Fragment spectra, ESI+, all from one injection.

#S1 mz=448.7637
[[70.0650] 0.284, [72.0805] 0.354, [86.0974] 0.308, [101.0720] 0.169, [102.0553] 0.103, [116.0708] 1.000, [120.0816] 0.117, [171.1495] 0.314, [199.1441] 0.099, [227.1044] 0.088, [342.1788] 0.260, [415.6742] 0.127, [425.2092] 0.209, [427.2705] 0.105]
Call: Low-mass fragments fit 120.0816 C8H10N+, 116.0708 C5H10NO2+, 102.0553 C4H8NO2+, 101.0720 C4H9N2O+, 86.0974 C5H12N+, 72.0805 C4H10N+, 70.0650 C4H8N+. Possible markers: 86.0974 (leucine or isoleucine immonium), 70.0650 (proline immonium). Retention 297 s.

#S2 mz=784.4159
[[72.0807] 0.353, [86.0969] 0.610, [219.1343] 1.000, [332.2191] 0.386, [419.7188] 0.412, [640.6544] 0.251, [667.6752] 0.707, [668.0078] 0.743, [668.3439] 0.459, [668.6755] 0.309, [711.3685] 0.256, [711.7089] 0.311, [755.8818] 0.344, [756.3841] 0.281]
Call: Neutral losses: C2H4 to 756.3841. Low-mass fragments fit 86.0969 C5H12N+, 72.0807 C4H10N+. Possible markers: 86.0969 (leucine or isoleucine immonium). Retention 295 s.

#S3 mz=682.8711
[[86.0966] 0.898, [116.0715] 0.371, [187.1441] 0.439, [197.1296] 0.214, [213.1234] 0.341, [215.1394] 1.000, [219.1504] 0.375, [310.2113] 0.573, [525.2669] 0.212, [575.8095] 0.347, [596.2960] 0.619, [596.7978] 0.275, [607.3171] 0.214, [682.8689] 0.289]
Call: Low-mass fragments fit 116.0715 C5H10NO2+, 86.0966 C5H12N+. Possible markers: 86.0966 (leucine or isoleucine immonium). Retention 296 s.

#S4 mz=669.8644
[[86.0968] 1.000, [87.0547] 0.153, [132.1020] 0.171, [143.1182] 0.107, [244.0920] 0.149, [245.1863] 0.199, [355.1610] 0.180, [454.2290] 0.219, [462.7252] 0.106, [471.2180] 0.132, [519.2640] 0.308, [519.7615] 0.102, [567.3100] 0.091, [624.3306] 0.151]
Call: Low-mass fragments fit 87.0547 C3H7N2O+, 86.0968 C5H12N+. Possible markers: 86.0968 (leucine or isoleucine immonium). Retention 298 s.

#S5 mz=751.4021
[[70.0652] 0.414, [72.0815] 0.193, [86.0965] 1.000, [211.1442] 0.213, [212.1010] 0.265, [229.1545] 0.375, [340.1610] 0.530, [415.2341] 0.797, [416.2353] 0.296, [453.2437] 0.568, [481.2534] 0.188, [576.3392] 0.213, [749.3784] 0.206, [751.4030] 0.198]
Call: Low-mass fragments fit 86.0965 C5H12N+, 72.0815 C4H10N+, 70.0652 C4H8N+. Possible markers: 86.0965 (leucine or isoleucine immonium), 70.0652 (proline immonium). Retention 297 s.

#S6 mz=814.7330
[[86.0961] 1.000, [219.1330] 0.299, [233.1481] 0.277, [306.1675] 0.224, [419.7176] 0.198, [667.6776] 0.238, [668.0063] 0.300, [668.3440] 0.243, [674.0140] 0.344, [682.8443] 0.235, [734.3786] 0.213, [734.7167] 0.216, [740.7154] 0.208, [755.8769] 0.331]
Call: Low-mass fragments fit 86.0961 C5H12N+. Possible markers: 86.0961 (leucine or isoleucine immonium). Retention 296 s.

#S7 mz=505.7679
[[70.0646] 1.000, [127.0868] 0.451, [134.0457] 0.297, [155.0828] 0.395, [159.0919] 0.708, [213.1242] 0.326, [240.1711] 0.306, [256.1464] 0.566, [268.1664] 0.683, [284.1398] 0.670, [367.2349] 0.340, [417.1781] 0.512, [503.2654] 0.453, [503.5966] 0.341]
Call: Low-mass fragments fit 159.0919 C10H11N2+, 70.0646 C4H8N+. Possible markers: 159.0919 (tryptophan immonium), 70.0646 (proline immonium). Retention 297 s.

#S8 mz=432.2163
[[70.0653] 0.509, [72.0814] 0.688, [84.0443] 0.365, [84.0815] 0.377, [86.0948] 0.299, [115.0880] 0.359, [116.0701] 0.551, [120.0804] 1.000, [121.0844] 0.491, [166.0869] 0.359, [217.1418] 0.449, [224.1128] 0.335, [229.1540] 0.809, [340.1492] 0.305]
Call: Formula candidates: C19H34N3O6S+ 0.09. Low-mass fragments fit 116.0701 C5H10NO2+, 115.0880 C5H11N2O+, 84.0815 C5H10N+, 84.0443 C4H6NO+, 72.0814 C4H10N+, 70.0653 C4H8N+. Possible markers: 84.0815 (lysine or pipecolate immonium), 84.0443 (glutamate or glutamine fragment), 70.0653 (proline immonium). Retention 299 s.

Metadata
Species: Penicillium camemberti
Mass spectrometer: impact
Preparation in this study: Fungi grown alone on cheese curd agar; UPLC C18 gradient 10-100% acetonitrile over 12 min, held at 100% for 2 min; MS2 on qTOF (Bruker impact).
Sample metadata: medium: cheese curd agar; treatment: monoculture (no partner); strain: SAM3
Data set: Fungi IKproject pooledbiologicalreplicates MS2
